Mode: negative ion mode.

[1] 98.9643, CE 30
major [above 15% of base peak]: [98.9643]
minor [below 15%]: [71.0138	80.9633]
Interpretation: Likely inorganic or metal-containing ion. A better scan would help confirm this. Confidence 0.78. The spectrum may be mixed. Retention time: 47 s.

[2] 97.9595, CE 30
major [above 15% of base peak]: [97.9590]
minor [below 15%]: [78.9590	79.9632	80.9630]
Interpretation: Likely inorganic or metal-containing ion. Confidence 0.80. Retention time: 47 s.

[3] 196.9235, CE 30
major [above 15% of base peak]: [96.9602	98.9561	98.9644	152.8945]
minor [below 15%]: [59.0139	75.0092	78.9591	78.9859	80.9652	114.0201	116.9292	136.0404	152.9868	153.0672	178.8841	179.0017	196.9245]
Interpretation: Likely inorganic or metal-containing ion. Confidence 0.80. Retention time: 48 s.

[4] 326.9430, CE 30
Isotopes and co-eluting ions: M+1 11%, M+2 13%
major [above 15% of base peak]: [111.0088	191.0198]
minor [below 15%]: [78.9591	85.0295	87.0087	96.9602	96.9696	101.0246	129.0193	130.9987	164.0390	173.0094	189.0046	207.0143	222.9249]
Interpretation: By mass alone: 111.0088 C5H3O3-, 87.0087 C3H3O3-, 85.0295 C4H5O2-. Retention time: 48 s.

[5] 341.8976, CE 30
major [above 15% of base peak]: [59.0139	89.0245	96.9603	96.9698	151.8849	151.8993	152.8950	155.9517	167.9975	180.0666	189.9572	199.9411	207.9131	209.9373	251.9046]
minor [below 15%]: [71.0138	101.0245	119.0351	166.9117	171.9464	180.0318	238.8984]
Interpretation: Likely inorganic or metal-containing ion. Confidence 0.80. The spectrum may be mixed. Retention time: 48 s.

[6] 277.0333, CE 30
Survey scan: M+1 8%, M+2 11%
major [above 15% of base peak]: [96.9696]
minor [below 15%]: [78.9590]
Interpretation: Fragments: 96.9696 H2O4P-, 78.9590 O3P-. Ion formula C6H14O10P-; adduct and structure open. Likely class: Organic phosphoric acids and derivatives. Confidence 0.96. Retention time: 50 s.
Ranked candidates: Xylitol 5-phosphate, O=P(O)(O)OCC(O)C(O)C(O)CO as [M+HCOO]- (0.30); O=P(O)(O)OC(O)C(O)C(O)C(O)C(O)CO as [M-H]- (0.11); other (0.59)

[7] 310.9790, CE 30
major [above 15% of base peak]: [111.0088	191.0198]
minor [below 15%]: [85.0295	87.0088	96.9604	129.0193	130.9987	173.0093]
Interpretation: By mass alone: 111.0088 C5H3O3-, 87.0088 C3H3O3-. The spectrum may be mixed. Retention time: 51 s.

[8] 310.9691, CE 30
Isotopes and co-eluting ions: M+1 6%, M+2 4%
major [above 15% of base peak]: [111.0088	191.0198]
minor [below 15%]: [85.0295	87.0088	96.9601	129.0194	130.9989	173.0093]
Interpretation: Ion formula C6H8NaO11S-; adduct and structure open. This ion alone may not settle the call. Much of the strong signal is not assigned to this ion. Retention time: 51 s.

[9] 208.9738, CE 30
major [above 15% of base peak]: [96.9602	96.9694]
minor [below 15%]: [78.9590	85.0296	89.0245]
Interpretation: Likely inorganic or metal-containing ion. Confidence 0.80. Retention time: 51 s.

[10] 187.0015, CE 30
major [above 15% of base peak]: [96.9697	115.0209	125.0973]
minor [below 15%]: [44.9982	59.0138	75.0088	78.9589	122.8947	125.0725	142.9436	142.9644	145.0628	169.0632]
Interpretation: Ion C3H8O7P-, likely [M-H]- of C3H9O7P; structure open. Confidence 0.90. Retention time: 52 s.
Ranked candidates for C3H9O7P [M-H]-: 1,2,3-trihydroxypropyl dihydrogen phosphate, O=P(O)(O)OC(O)C(O)CO (0.24); [(2R)-2,3,3-trihydroxypropyl] dihydrogen phosphate, O=P(O)(O)OCC(O)C(O)O (0.21); [(2R)-2-hydroperoxy-3-hydroxypropyl] dihydrogen phosphate, O=P(O)(O)OCC(CO)OO (0.04); 3,3,3-trihydroxypropyl dihydrogen phosphate, O=P(O)(O)OCCC(O)(O)O (0.04); other (0.47)

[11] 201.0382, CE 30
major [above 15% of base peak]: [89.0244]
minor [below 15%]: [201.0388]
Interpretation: Ion C6H10NaO6-, likely [M+Na-2H]- of C6H12O6; structure open. This ion alone may not settle the call. Confidence 0.89. Retention time: 52 s.

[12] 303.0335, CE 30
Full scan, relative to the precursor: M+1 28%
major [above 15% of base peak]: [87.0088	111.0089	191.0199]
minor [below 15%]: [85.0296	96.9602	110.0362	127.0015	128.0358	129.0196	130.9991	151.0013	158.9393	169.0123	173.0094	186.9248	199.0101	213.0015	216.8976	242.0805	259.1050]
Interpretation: By mass alone: 173.0094 C6H5O6-, 111.0089 C5H3O3-, 87.0088 C3H3O3-. Retention time: 52 s.

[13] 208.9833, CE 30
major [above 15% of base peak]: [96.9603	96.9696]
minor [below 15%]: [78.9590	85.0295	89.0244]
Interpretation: Ion formula C3H7NaO7P-; adduct and structure open. This ion alone may not settle the call. Much of the strong signal is not assigned to this ion. The spectrum may be mixed. Retention time: 53 s.

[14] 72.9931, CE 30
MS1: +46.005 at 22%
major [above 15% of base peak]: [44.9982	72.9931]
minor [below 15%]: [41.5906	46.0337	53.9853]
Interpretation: Ion formula C2HO3-; adduct and structure open. May be an in-source fragment. Confidence 1.00. Retention time: 54 s.

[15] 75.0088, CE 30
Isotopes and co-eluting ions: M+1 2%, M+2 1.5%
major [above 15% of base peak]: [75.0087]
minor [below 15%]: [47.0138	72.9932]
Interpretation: Ion formula C2H3O3-; adduct and structure open. May be an in-source fragment. Retention time: 55 s.

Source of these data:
Species: Lacticaseibacillus casei
MS platform: Thermo Orbitrap Exploris 120
Sample: medium: MRS; time: 2 hours; dose: 1.5 mM; method: negative ion mode, reversed phase; genotype: wild type; treatment: hydrogen peroxide oxidative stress; material: bacterial cells
Data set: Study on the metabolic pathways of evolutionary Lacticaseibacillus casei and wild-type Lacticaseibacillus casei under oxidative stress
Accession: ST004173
